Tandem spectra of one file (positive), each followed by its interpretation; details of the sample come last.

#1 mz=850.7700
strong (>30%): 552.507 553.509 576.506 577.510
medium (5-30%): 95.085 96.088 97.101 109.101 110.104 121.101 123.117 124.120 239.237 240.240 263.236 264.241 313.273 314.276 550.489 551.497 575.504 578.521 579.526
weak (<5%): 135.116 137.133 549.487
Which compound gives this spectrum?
Ion formula C53H102NO6+; adduct and structure open. What was isolated is the M+2 isotope of that ion. RT = 27.7 min

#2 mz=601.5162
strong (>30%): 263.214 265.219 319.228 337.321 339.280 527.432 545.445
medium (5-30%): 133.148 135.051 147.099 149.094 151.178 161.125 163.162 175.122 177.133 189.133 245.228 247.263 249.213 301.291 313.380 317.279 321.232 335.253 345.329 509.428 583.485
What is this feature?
Best ion formula, uncertain: C39H69O4+. A better scan would help confirm this. RT = 27.8 min

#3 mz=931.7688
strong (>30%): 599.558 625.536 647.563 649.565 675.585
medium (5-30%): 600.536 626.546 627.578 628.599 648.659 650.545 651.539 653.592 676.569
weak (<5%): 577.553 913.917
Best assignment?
Ion formula C59H104NaO6+; adduct and structure open. A better scan would help confirm this. RT = 27.9 min

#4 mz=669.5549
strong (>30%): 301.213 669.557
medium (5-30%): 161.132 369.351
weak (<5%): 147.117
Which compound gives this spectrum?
A weak lead: CE 18:3, C45H74O2, [M+Na]+. Confidence 0.55. RT = 27.9 min.
Assigned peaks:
  147.117 = C11H15+
  161.132 = C12H17+
  301.213 = C18H30NaO2+
  369.351 = C27H45+
  669.557 = C45H74NaO2+ precursor

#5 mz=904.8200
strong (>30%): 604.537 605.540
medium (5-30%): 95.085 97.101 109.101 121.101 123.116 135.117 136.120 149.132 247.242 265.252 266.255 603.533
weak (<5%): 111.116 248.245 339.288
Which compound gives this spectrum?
Best ion formula, uncertain: C57H108NO6+. What was isolated is the M+2 isotope of that ion. RT = 28.0 min

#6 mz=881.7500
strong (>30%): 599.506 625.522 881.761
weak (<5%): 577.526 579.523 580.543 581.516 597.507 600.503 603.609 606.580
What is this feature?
Ion formula C55H102NaO6+; adduct and structure open. A better scan would help confirm this. RT = 28.1 min

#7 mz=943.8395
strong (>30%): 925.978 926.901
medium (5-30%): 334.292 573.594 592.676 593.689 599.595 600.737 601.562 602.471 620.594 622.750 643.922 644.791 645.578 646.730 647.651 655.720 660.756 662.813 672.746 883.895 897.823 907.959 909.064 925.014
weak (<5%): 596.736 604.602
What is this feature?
Best ion formula, uncertain: C59H111N2O6+. This ion alone may not settle the call. Some main peaks are unassigned, so the spectrum may be mixed. RT = 28.1 min

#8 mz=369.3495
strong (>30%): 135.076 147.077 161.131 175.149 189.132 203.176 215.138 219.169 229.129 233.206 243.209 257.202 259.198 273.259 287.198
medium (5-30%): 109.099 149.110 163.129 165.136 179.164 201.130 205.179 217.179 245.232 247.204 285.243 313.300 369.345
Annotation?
Best ion formula, uncertain: C27H45+. A better scan would help confirm this. Some main peaks are unassigned, so the spectrum may be mixed. RT = 28.1 min

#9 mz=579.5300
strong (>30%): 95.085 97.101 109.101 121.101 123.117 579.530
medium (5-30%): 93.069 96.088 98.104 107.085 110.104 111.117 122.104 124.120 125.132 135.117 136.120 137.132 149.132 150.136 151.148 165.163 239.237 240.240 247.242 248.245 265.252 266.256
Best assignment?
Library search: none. Candidate ion formulas, none certain: C37H71O4+ (66% of fragment height). By mass alone: 165.163 C12H21+, 151.148 C11H19+, 149.132 C11H17+, 137.132 C10H17+, 135.117 C10H15+, 125.132 C9H17+, 123.117 C9H15+, 121.101 C9H13+, 111.117 C8H15+, 109.101 C8H13+, 107.085 C8H11+, 97.101 C7H13+, 95.085 C7H11+, 93.069 C7H9+. RT = 28.1 min

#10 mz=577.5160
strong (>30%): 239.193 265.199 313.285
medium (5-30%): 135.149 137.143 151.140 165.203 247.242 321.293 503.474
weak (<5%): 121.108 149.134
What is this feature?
Ion formula C37H69O4+; adduct and structure open. A better scan would help confirm this. RT = 28.2 min

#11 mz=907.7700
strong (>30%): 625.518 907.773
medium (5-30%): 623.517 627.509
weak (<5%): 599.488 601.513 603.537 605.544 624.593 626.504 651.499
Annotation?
Ion C57H104NaO6+, likely [M+Na]+ of C57H104O6; structure open. Likely class: Glycerolipids. A better scan would help confirm this. Confidence 0.91. RT = 28.2 min.
Assigned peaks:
  601.513 = C37H70NaO4+
  605.544 = C37H74NaO4+
  907.773 = C57H104NaO6+ precursor

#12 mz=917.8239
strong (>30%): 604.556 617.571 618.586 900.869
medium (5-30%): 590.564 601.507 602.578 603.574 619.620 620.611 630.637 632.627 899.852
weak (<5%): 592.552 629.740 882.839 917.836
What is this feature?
Best ion formula, uncertain: C57H109N2O6+. This ion alone may not settle the call. RT = 28.2 min

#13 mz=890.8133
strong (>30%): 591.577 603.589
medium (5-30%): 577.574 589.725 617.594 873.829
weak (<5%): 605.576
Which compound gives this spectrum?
Ion formula C56H108NO6+; adduct and structure open. A better scan would help confirm this. RT = 28.2 min

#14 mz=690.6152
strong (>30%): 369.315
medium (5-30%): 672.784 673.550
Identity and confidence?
Likely the lipid CE 20:4 (C47H76O2, [M+NH4]+). A better scan would help confirm this. Confidence 0.75. RT = 28.2 min.
Assigned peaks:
  369.315 = C26H41O+

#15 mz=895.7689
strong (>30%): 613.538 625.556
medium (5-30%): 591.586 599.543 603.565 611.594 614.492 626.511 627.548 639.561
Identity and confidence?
Ion C56H104NaO6+, likely [M+Na]+ of C56H104O6; structure open. Likely class: Glycerolipids. A better scan would help confirm this. Confidence 0.92. RT = 28.3 min.
Assigned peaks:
  591.586 = C43H75+
  603.565 = C38H76NaO3+
  611.594 = C39H79O4+
  613.538 = C37H73O6+
  625.556 = C42H73O3+

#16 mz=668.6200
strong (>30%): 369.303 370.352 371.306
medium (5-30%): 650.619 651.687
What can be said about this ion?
Best ion formula, uncertain: C41H82NO5+. A better scan would help confirm this. RT = 28.3 min

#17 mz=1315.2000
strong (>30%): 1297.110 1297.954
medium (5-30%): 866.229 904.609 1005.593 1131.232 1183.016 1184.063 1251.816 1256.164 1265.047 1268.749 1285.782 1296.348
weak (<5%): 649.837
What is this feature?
Ion formula C90H156NO4+; adduct and structure open. This ion alone may not settle the call. RT = 28.3 min

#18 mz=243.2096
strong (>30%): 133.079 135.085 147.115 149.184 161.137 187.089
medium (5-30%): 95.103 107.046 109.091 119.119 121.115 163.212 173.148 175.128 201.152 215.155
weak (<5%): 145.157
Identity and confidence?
Ion formula C18H27+; adduct and structure open. A better scan would help confirm this. Some main peaks are unassigned, so the spectrum may be mixed. RT = 28.3 min

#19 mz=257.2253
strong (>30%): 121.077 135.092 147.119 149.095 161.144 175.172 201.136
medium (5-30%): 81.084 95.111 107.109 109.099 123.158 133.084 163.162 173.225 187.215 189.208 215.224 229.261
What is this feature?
Ion formula C19H29+; adduct and structure open. A better scan would help confirm this. Some main peaks are unassigned, so the spectrum may be mixed. RT = 28.4 min

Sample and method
Acquired on: LTQ Velos ETD
Study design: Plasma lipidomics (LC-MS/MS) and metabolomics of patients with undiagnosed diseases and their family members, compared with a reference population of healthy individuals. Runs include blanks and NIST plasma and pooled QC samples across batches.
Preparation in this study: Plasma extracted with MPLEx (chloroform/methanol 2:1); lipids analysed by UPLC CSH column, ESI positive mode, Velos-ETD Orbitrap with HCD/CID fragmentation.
Method: LC-MS/MS lipidomics, positive mode
Run type: pooled QC
Dataset: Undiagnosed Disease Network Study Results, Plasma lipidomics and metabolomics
